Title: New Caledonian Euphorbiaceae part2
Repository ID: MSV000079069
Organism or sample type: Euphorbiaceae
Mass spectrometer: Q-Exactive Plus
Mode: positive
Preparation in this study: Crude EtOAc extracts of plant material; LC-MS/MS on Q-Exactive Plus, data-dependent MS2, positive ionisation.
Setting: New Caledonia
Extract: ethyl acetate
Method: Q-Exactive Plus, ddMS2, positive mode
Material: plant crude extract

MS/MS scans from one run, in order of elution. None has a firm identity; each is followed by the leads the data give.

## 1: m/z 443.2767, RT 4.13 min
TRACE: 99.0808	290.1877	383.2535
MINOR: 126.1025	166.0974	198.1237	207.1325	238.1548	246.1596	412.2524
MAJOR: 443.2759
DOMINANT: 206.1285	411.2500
Fragments with one fitting formula: 166.0974 C8H12N3O+, 126.1025 C6H12N3+. No formula scored well. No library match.

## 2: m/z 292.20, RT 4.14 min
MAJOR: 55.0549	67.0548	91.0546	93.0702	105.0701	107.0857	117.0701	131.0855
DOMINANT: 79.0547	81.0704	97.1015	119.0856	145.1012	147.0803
Best ion formula, uncertain: C18H27O3+. What was isolated is the M+1 isotope of that ion. Estimated probability 0.77.

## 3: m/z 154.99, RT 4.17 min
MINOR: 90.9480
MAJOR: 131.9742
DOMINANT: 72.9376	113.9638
Likely inorganic or metal-containing ion. Estimated probability 0.80.

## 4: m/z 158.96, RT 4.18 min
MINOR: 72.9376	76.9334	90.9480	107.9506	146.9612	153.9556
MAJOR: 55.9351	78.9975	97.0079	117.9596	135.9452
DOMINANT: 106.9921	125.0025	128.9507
Probably not a sample metabolite as such: calcium adduct ion, CaC4H2NO2Na+. Estimated probability 0.69.

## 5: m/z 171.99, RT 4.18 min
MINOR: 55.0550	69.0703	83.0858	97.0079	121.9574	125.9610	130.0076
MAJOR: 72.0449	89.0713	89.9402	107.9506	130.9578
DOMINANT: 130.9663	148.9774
Likely inorganic or metal-containing ion. Estimated probability 0.80.

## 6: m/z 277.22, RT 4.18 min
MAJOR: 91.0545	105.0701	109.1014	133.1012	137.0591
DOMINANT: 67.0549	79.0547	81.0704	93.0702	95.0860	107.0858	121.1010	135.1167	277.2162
Fragments with one fitting formula: 67.0549 C5H7+. No formula scored well. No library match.

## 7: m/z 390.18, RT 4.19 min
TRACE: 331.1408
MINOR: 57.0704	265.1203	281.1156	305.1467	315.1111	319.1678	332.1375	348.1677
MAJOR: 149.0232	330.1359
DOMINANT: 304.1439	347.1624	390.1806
Fragments with one fitting formula: 149.0232 C8H5O3+, 57.0704 C4H9+. No formula scored well. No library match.

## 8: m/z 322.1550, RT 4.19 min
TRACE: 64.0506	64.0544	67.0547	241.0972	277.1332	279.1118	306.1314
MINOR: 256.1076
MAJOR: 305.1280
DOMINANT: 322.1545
No formula scored well. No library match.

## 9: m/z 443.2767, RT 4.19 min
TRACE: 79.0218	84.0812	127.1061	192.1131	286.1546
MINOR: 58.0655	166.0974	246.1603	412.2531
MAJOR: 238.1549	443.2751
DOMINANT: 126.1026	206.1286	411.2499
Fragments with one fitting formula: 166.0974 C8H12N3O+, 126.1026 C6H12N3+, 58.0655 C3H8N+. No formula scored well. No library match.

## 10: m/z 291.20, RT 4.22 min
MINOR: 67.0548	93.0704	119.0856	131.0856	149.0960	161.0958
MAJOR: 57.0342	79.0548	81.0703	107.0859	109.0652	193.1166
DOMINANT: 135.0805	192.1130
Fragments with one fitting formula: 81.0703 C6H9+, 79.0548 C6H7+, 67.0548 C5H7+. No formula scored well. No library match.

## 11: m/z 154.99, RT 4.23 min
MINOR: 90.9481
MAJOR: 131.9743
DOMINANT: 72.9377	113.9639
Likely inorganic or metal-containing ion. Estimated probability 0.80.

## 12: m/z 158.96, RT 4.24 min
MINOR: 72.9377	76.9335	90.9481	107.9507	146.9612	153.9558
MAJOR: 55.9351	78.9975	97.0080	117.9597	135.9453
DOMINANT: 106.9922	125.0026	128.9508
Probably not a sample metabolite as such: calcium adduct ion, CaC4H2NO2Na+. Estimated probability 0.69.

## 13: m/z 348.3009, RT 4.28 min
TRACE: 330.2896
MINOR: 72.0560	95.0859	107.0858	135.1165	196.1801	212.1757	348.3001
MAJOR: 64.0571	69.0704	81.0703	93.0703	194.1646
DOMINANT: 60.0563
Fragments with one fitting formula: 135.1165 C10H15+, 107.0858 C8H11+, 95.0859 C7H11+, 93.0703 C7H9+, 81.0703 C6H9+, 72.0560 C2H6N3+, 69.0704 C5H9+. No formula scored well. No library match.

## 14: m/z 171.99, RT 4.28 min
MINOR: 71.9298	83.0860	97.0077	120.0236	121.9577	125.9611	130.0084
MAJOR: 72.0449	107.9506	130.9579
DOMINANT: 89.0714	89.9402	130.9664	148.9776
Likely inorganic or metal-containing ion. Estimated probability 0.80.

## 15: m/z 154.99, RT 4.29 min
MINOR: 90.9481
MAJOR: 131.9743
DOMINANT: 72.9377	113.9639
Likely inorganic or metal-containing ion. Estimated probability 0.80.
